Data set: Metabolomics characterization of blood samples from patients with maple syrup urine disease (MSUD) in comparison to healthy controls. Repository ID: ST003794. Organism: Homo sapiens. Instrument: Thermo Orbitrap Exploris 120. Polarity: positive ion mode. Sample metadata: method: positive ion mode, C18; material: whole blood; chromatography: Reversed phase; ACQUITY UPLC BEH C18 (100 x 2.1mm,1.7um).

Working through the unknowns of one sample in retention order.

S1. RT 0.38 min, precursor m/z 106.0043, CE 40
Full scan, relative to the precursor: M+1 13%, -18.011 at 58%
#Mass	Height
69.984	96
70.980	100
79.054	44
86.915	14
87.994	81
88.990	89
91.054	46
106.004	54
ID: Losses from the precursor: H2O to 87.994, 2 H2O to 69.984.

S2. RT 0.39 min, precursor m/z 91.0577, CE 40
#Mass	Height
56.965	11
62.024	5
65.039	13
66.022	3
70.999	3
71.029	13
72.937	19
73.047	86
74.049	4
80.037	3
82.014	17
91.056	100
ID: Reads as siloxane background ion. A better scan would help confirm this. The spectrum may be mixed.

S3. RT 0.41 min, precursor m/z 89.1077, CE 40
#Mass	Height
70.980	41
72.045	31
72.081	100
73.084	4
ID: Losses from the precursor: NH3 to 72.081. Low-mass fragments fit 72.081 C4H10N+. The spectrum may be mixed.

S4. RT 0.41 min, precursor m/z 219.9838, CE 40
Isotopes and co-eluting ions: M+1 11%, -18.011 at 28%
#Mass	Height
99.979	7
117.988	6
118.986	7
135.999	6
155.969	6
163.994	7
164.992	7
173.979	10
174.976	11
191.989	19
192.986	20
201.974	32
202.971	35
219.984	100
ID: Reads as inorganic or metal-containing ion.

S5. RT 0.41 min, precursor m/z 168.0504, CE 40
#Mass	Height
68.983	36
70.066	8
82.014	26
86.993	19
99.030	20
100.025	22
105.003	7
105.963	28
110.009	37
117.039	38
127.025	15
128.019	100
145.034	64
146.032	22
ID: Probably not a sample metabolite as such: magnesium adduct ion, MgC6H10NO3+.

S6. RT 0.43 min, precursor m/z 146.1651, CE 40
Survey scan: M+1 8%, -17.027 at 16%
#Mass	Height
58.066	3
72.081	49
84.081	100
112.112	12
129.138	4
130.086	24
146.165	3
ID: [M+H]+ of C7H19N3: spermidine, NCCCCNCCCN. Some main peaks are unassigned, so the spectrum may be mixed.

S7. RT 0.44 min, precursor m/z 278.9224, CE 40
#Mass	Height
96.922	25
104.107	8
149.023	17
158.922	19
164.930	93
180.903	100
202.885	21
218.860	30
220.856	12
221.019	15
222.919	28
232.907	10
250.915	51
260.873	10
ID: Reads as inorganic or metal-containing ion. The spectrum may be mixed.

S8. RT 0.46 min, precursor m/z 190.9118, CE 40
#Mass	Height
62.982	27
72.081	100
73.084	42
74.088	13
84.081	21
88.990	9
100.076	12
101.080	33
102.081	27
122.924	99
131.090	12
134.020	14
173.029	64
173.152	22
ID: No annotation. The spectrum may be mixed.

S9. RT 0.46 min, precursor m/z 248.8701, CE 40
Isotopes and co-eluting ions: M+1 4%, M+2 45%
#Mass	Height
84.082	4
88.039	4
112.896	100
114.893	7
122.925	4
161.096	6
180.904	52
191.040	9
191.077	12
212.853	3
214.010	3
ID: Reads as inorganic or metal-containing ion.

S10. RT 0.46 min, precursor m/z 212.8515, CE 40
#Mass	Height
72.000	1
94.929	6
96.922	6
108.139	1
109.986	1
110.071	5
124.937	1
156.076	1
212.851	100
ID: Not annotated.

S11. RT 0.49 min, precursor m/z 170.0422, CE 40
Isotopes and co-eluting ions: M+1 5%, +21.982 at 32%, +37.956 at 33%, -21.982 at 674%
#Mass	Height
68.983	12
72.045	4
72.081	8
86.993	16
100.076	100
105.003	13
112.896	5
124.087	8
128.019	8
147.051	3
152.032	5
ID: Tentative composition C5H9NNaO4+. Some main peaks are unassigned, so the spectrum may be mixed.

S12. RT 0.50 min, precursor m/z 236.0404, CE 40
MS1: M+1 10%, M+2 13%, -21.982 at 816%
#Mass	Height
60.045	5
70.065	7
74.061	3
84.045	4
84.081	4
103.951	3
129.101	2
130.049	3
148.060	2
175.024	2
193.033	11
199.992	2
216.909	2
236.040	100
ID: Composition C6H12KN3NaO3+; not identified further. Another ion of the same compound would help confirm this.

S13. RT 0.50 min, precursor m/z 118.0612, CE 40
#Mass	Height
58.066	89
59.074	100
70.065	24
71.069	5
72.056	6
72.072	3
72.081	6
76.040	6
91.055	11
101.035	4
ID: Likely formula C3H7N3O2 ([M+H]+, ion C3H8N3O2+). The spectrum may be mixed.

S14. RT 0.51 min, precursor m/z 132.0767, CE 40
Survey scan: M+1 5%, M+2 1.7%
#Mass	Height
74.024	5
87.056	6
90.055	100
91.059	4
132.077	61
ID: Likely Creatine, CN(CC(=O)O)C(=N)N (C4H9N3O2, [M+H]+). Class: Carboxylic acids and derivatives.
Ranked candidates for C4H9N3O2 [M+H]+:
  Creatine, CN(CC(=O)O)C(=N)N, p=0.88
  none of these, p=0.12

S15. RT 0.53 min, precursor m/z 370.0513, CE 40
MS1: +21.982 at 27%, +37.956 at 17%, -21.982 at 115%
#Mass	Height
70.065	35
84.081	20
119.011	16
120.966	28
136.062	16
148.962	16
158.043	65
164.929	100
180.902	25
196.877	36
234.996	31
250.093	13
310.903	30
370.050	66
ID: Low-mass fragments fit 136.062 C5H6N5+, 84.081 C5H10N+, 70.065 C4H8N+.

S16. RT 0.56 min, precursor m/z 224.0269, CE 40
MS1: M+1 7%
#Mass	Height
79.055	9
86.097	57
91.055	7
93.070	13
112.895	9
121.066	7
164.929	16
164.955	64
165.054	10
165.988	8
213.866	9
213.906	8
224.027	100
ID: No confident match or formula.

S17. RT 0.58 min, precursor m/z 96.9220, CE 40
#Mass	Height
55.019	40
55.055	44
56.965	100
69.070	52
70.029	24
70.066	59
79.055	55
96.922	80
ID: Unassigned.

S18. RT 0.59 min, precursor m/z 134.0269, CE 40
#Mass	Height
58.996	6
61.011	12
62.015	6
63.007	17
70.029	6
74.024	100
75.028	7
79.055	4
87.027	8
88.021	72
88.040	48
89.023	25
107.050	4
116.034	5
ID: Losses from the precursor: CH2O2 to 88.021. Low-mass fragments fit 74.024 C2H4NO2+, 70.029 C3H4NO+. The spectrum may be mixed.

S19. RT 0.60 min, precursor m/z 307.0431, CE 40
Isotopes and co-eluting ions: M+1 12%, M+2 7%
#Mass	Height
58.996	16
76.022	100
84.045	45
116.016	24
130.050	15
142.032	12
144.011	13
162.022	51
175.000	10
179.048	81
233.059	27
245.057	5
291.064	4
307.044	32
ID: Tentative composition C10H12KN4O5+. Another ion of the same compound would help confirm this. Some main peaks are unassigned, so the spectrum may be mixed.

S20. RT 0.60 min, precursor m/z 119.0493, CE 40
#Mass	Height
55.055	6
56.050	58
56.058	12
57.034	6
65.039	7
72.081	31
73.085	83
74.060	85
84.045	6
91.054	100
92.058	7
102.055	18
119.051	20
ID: Losses from the precursor: CO to 91.054. Composition C8H7O+; not identified further. May be an in-source fragment. Some main peaks are unassigned, so the spectrum may be mixed. The spectrum may be mixed.

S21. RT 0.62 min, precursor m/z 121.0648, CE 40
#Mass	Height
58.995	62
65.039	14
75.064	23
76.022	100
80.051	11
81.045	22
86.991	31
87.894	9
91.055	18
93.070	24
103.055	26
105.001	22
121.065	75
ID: Composition C8H9O+; not identified further. A better scan would help confirm this. Some main peaks are unassigned, so the spectrum may be mixed. The spectrum may be mixed.

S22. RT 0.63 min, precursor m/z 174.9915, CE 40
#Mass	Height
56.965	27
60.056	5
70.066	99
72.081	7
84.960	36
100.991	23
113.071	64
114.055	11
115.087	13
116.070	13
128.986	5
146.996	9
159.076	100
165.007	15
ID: No confident match or formula. The spectrum may be mixed.

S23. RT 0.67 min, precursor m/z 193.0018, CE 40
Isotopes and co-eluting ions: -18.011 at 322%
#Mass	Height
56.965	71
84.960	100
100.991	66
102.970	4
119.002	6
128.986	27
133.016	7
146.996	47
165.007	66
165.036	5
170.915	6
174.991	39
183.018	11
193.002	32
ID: Probably not a sample metabolite as such: calcium adduct ion, CaC4H9O6+.

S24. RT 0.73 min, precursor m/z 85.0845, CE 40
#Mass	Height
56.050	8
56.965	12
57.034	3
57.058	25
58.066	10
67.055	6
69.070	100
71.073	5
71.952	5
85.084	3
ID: No annotation. The spectrum may be mixed.

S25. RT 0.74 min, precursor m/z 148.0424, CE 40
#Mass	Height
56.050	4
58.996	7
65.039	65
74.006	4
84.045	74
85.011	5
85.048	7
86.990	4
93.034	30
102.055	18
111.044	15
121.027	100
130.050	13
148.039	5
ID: Fragment formulas: 102.055 C4H8NO2+, 84.045 C4H6NO+, 65.039 C5H5+, 58.996 C2H3S+. Tentative composition C5H10NO2S+. The spectrum may be mixed.
Ranked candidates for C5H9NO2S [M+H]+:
  thiomorpholine-3-carboxylic acid, O=C(O)C1CSCCN1, p=0.06
  2-methyl-1,3-thiazolidine-4-carboxylic acid, CC1NC(C(=O)O)CS1, p=0.05
  none of these, p=0.89

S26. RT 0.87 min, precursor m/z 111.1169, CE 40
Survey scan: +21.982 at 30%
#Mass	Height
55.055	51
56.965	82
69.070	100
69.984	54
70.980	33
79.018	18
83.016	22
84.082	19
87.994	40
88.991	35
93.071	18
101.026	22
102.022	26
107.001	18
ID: Losses from the precursor: C3H6 to 69.070, C4H8 to 55.055. Low-mass fragments fit 69.070 C5H9+.

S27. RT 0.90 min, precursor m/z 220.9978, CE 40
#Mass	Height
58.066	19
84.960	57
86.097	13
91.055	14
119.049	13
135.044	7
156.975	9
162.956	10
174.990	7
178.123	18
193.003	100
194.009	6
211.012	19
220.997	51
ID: Losses from the precursor: CO to 193.003.

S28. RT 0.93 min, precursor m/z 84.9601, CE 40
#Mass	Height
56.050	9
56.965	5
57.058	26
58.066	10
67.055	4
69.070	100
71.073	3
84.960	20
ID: Not annotated. The spectrum may be mixed.

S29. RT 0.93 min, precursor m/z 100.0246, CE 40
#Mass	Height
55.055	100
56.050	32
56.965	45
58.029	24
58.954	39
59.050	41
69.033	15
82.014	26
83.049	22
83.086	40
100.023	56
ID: Not annotated. The spectrum may be mixed.
